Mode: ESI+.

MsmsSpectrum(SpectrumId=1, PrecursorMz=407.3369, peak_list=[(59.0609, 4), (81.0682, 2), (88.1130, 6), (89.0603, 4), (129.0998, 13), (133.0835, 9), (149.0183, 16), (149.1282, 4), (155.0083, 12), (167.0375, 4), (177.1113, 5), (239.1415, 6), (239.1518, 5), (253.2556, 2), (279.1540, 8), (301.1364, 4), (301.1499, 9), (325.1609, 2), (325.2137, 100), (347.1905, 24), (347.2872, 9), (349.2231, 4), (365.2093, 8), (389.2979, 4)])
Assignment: Ion formula probably C22H47O6+. A better scan would help confirm this. Observed at 108 s.

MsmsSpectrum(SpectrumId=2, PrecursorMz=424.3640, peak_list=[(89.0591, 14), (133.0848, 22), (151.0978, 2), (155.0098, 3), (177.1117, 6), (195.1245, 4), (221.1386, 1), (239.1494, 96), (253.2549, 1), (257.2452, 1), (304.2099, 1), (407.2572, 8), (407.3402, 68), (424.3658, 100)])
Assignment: Likely Laureth-5, CCCCCCCCCCCCOCCOCCOCCOCCOCCO or a close isomer (C22H46O6, [M+NH4]+). Likely class: Organooxygen compounds. Observed at 108 s.
Annotated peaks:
424.3658 = precursor
239.1494 = C10H23O6+
Candidates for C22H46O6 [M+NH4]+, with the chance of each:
Laureth-5, CCCCCCCCCCCCOCCOCCOCCOCCOCCO 0.78
CCCCCCCCCCC(C)OCCOCCOCCOCCOCCO 0.04
other 0.18

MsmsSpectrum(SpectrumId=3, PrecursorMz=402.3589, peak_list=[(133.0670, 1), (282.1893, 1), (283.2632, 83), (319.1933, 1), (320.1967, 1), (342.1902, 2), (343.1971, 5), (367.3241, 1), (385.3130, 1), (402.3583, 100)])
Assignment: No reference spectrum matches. Ranked ion formulas (unconfirmed): C23H48NO4+, score 0.57. Observed at 110 s.

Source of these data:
Sample origin: Homo sapiens
Sample metadata: neuropathy: Neuropathy; clinical group: Pre-diabetic; method: reversed-phase LC-MS QTOF positive mode; material: plasma
Data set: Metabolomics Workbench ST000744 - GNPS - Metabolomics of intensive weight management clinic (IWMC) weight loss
